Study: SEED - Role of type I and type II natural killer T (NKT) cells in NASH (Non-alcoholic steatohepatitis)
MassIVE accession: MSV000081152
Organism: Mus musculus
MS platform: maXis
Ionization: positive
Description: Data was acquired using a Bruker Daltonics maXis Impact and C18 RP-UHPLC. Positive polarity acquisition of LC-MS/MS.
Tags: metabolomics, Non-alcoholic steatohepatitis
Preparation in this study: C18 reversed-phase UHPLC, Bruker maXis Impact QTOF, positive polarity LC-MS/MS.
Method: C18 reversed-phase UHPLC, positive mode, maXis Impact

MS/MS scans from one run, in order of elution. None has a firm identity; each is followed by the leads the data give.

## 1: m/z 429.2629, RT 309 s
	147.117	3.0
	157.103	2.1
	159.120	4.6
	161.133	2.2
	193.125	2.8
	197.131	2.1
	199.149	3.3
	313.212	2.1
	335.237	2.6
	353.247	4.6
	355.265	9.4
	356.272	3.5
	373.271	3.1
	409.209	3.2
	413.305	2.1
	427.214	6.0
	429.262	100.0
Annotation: Likely formula C24H38O5 ([M+Na]+, ion C24H38NaO5+). Class: Steroids and steroid derivatives. Estimated probability 0.90.
Structure candidates for C24H38O5 [M+Na]+, most likely first: CC(CCC(=O)O)C1CCC2C3C(=O)C(O)C4CC(O)CCC4(C)C3CCC12C: 6%; CC(CCC(=O)O)C1CCC2C3C(=CC(O)C12C)C1(C)CCC(O)CC1CC3O: 5%; something else: 89%
Annotated peaks: 147.117 C11H15+; 157.103 C12H13+; 161.133 C12H17+; 193.125 C12H17O2+; 199.149 C15H19+; 313.212 C19H30NaO2+; 373.271 C22H38NaO3+; 429.262 C24H38NaO5+ precursor

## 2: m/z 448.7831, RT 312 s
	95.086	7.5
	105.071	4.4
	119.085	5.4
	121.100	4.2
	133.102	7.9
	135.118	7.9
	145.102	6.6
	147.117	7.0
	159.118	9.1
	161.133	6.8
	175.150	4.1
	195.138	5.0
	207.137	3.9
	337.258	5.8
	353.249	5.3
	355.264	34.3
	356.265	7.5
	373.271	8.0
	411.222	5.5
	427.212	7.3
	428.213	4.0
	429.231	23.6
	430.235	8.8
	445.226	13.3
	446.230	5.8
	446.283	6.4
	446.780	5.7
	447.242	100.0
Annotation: Low-mass fragments fit 159.118 C12H15+, 135.118 C10H15+, 133.102 C10H13+. No formula scored well. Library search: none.

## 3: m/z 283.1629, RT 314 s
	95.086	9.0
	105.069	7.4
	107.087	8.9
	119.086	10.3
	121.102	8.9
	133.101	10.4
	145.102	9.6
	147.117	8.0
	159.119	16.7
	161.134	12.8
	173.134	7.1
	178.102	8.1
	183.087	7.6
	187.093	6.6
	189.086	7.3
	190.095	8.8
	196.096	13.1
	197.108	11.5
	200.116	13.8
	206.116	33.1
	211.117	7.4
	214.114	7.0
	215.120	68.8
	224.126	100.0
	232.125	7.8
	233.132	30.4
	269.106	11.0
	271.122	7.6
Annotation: No formula scored well. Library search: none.

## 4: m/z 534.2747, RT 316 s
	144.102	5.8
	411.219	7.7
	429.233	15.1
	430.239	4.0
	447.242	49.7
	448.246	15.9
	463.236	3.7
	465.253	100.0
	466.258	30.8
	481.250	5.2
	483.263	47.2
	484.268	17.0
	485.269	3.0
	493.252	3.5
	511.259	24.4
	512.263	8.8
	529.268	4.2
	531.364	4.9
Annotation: Tentative formulas, best first: C25H44NO9S+ 0.14. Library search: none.

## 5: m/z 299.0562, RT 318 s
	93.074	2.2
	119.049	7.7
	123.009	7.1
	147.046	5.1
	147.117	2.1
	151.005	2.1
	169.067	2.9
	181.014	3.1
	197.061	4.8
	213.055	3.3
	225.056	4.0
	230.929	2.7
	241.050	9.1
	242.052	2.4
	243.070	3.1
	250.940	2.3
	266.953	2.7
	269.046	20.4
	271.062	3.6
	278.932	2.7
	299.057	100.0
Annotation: Tentatively Irilone, O=c1c(-c2ccc(O)cc2)coc2cc3c(c(O)c12)OCO3 (C16H10O6, [M+H]+). Class: Isoflavonoids. Estimated probability 0.64.
Structure candidates for C16H10O6 [M+H]+, most likely first: Irilone, O=c1c(-c2ccc(O)cc2)coc2cc3c(c(O)c12)OCO3: 64%; 8,9-dihydroxy-7-phenyl-[1,3]dioxolo[4,5-g]chromen-6-one, O=c1oc2cc3c(c(O)c2c(O)c1-c1ccccc1)OCO3: 3%; something else: 33%
Annotated peaks: 119.049 C8H7O+; 147.046 C9H7O2+; 181.014 C8H5O5+; 197.061 C13H9O2+; 213.055 C13H9O3+; 225.056 C14H9O3+; 241.050 C14H9O4+; 269.046 C15H9O5+; 271.062 C15H11O5+; 299.057 C16H11O6+ precursor

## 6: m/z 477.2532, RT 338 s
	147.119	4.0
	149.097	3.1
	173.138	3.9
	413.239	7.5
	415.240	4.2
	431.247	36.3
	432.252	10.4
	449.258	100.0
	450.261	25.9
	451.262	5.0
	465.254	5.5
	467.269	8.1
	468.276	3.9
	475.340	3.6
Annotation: Neutral losses: CO to 449.258, CH2O2 to 431.247. No formula scored well. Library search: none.

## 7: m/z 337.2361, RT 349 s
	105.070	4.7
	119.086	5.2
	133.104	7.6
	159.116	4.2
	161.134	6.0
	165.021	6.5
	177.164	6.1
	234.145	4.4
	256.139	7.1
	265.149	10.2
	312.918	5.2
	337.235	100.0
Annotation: Composition C18H34NaO4+; not identified further. Another ion of the same compound would help confirm this.

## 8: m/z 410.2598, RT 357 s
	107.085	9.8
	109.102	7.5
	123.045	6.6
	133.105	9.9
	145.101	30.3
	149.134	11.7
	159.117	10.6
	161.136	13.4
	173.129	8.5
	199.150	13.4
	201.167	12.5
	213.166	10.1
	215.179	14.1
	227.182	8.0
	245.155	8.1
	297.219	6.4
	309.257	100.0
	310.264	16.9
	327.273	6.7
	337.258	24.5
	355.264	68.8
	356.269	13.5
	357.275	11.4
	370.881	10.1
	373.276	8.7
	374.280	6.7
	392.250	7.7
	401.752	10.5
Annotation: Low-mass fragments fit 149.134 C11H17+, 109.102 C8H13+. No formula scored well. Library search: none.

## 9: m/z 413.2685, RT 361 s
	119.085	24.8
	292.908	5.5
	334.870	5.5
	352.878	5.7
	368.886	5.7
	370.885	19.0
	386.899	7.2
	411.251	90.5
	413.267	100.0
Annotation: Tentative composition C24H38NaO4+. A better scan would help confirm this.

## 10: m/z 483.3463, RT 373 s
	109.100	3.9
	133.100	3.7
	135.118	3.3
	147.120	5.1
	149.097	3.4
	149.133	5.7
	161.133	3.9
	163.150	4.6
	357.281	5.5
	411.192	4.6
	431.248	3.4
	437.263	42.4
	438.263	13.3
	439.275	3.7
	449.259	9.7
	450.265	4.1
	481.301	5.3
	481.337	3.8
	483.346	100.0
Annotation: Low-mass fragments fit 163.150 C12H19+, 149.133 C11H17+, 135.118 C10H15+. No formula scored well. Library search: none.

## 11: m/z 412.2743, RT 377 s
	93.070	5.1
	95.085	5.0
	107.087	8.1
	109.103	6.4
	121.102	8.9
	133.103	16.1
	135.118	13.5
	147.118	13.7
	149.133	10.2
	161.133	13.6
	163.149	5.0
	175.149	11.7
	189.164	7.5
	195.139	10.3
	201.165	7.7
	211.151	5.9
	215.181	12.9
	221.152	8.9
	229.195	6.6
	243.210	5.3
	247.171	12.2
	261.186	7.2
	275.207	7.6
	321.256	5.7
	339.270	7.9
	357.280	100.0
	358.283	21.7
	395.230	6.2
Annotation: Low-mass fragments fit 163.149 C12H19+, 161.133 C12H17+, 147.118 C11H15+, 135.118 C10H15+, 133.103 C10H13+, 121.102 C9H13+, 109.103 C8H13+, 107.087 C8H11+. No formula scored well. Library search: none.

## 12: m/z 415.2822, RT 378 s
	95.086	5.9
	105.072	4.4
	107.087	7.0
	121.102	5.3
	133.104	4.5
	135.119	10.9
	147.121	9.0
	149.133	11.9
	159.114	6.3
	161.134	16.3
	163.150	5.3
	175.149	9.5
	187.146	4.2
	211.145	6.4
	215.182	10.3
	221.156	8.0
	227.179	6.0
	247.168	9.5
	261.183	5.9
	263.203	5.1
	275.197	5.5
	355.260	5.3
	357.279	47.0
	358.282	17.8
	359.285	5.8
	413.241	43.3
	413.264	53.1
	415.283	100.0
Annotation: Composition C24H40NaO4+; not identified further. Class: Steroids and steroid derivatives. Estimated probability 1.00.
Annotated peaks: 95.086 C7H11+; 107.087 C8H11+; 121.102 C9H13+; 135.119 C10H15+; 149.133 C11H17+; 161.134 C12H17+; 163.150 C12H19+; 175.149 C13H19+; 215.182 C16H23+; 221.156 C14H21O2+; 261.183 C15H26NaO2+; 263.203 C17H27O2+; 275.197 C16H28NaO2+; 355.260 C22H36NaO2+; 415.283 C24H40NaO4+ precursor

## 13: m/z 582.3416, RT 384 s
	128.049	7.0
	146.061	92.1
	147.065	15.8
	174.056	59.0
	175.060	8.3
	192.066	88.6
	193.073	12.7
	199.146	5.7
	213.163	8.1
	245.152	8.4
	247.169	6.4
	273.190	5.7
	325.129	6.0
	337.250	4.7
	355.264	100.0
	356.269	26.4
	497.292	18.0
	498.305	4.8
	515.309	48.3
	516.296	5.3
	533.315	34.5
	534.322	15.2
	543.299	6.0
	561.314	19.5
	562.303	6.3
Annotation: Likely formula C34H47NO7 ([M+H]+, ion C34H48NO7+). A better scan would help confirm this. Estimated probability 0.85.
Structure candidates for C34H47NO7 [M+H]+, most likely first: CC(CCC(=O)O)C1CCC2C3C(O)CC4CC(OC(=O)CC5C(=O)Nc6ccccc65)CCC4(C)C3CC(O)C12C (in silico): 18%; something else: 82%
Annotated peaks: 128.049 C9H6N+; 146.061 C9H8NO+; 174.056 C10H8NO2+; 192.066 C10H10NO3+; 213.163 C16H21+; 245.152 C16H21O2+; 247.169 C16H23O2+; 325.129 C16H21O7+; 355.264 C24H35O2+; 497.292 C30H41O6+; 498.305 C33H40NO3+; 516.296 C29H42NO7+; 534.322 C33H44NO5+

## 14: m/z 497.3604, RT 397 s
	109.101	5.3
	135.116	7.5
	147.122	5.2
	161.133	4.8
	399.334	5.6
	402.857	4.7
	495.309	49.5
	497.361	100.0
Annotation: Tentative composition C32H49O4+. A better scan would help confirm this.

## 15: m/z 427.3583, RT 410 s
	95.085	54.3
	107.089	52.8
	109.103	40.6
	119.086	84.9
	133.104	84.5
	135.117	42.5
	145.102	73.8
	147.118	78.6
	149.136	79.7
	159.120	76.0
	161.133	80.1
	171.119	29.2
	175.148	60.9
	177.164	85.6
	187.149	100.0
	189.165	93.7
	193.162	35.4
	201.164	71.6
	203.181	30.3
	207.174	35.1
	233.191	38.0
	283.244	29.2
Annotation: Tentative composition C29H47O2+. Estimated probability 0.87.
Annotated peaks: 95.085 C7H11+; 109.103 C8H13+; 119.086 C9H11+; 135.117 C10H15+; 145.102 C11H13+; 147.118 C11H15+; 161.133 C12H17+; 171.119 C13H15+; 175.148 C13H19+; 177.164 C13H21+; 187.149 C14H19+; 189.165 C14H21+; 201.164 C15H21+; 203.181 C15H23+; 207.174 C14H23O+; 233.191 C16H25O+; 283.244 C21H31+

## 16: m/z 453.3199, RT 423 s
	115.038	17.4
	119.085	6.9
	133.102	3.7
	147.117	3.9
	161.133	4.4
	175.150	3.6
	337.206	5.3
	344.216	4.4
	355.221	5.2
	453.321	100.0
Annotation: Tentative composition C26H45O6+. A better scan would help confirm this.

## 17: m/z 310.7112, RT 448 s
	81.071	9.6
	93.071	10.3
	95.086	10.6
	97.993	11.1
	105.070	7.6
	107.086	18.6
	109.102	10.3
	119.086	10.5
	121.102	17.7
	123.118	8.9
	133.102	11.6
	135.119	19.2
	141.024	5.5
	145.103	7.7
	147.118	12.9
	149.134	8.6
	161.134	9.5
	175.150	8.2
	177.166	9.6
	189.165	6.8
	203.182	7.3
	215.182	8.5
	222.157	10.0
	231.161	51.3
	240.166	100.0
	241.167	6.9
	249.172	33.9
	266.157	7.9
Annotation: Low-mass fragments fit 109.102 C8H13+, 107.086 C8H11+, 95.086 C7H11+, 93.071 C7H9+, 81.071 C6H9+. No formula scored well. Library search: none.

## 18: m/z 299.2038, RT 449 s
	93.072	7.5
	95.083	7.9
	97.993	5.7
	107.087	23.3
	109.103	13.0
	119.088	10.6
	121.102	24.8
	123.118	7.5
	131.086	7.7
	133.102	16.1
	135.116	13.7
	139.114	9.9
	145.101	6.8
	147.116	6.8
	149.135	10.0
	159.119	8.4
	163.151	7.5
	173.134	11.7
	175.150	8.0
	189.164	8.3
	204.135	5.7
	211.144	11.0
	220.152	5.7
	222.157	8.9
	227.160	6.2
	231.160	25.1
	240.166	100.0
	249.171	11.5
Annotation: Low-mass fragments fit 149.135 C11H17+, 139.114 C9H15O+, 133.102 C10H13+, 123.118 C9H15+, 121.102 C9H13+, 109.103 C8H13+, 107.087 C8H11+, 93.072 C7H9+. No formula scored well. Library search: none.

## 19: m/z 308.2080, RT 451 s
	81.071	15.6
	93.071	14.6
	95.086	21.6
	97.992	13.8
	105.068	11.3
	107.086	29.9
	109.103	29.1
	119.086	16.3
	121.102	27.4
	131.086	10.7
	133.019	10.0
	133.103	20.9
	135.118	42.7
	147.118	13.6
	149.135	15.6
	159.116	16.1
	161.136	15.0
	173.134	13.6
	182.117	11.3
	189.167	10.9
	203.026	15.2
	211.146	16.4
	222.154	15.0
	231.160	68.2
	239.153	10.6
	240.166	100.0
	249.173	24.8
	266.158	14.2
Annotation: Low-mass fragments fit 173.134 C13H17+, 149.135 C11H17+, 147.118 C11H15+, 135.118 C10H15+, 131.086 C10H11+, 107.086 C8H11+, 95.086 C7H11+, 93.071 C7H9+, 81.071 C6H9+. No formula scored well. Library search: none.
